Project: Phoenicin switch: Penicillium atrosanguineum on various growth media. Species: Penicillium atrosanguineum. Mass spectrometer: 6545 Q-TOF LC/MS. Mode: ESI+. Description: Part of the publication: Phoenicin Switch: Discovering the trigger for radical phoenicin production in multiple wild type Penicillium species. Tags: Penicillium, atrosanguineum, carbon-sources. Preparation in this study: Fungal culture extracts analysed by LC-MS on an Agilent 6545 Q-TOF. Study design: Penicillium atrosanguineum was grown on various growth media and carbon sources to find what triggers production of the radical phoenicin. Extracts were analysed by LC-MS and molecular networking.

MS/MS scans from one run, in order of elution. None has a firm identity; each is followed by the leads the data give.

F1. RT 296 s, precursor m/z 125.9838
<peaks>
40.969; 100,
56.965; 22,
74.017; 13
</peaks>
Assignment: Reads as inorganic or metal-containing ion. A better scan would help confirm this.

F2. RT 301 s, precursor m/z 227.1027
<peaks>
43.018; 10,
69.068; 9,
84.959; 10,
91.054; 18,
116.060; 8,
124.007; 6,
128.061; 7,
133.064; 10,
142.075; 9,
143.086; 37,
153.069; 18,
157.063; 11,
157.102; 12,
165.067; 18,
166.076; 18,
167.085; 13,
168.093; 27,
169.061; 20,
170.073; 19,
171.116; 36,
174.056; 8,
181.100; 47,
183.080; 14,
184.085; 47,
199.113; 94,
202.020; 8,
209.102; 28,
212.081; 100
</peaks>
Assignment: By mass alone: 157.102 C12H13+, 91.054 C7H7+, 43.018 C2H3O+. Possible markers: 91.054 (benzyl or tropylium). No confident formula. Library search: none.

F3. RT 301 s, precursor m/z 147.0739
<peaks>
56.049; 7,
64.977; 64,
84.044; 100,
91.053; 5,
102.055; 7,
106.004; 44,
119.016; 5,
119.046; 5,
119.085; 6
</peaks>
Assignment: By mass alone: 84.044 C4H6NO+, 56.049 C3H6N+. Possible markers: 84.044 (glutamate or glutamine fragment). No confident formula. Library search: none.

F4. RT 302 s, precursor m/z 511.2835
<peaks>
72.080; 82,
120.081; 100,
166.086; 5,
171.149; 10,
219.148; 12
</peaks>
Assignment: By mass alone: 120.081 C8H10N+, 72.080 C4H10N+. Possible markers: 120.081 (phenylalanine immonium). Ranked ion formulas (unconfirmed): C22H43N2O11+ (score 0.24, explains 93%). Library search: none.

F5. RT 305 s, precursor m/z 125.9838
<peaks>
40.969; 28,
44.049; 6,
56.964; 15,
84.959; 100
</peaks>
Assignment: Reads as inorganic or metal-containing ion. A better scan would help confirm this.

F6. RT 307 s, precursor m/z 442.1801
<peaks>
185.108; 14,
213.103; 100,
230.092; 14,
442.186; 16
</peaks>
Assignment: Ranked ion formulas (unconfirmed): C19H28N3O9+ (score 0.16, explains 83%); C15H34NNaO10P+ (score 0.09, explains 88%). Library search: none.

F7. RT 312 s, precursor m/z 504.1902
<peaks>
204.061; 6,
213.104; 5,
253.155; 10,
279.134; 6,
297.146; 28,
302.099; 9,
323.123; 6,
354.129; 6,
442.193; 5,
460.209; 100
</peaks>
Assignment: Ranked ion formulas (unconfirmed): C22H36NO8P2+ (score 0.25, explains 85%). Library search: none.

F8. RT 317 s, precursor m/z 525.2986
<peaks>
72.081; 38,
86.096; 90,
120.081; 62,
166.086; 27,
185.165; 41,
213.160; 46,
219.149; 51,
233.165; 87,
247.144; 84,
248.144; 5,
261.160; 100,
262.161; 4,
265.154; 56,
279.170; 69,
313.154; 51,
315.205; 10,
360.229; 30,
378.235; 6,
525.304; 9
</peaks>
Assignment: By mass alone: 120.081 C8H10N+, 86.096 C5H12N+, 72.081 C4H10N+. Possible markers: 120.081 (phenylalanine immonium), 86.096 (leucine or isoleucine immonium). Ranked ion formulas (unconfirmed): C27H45N2O6S+ (score 0.23, explains 98%). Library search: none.
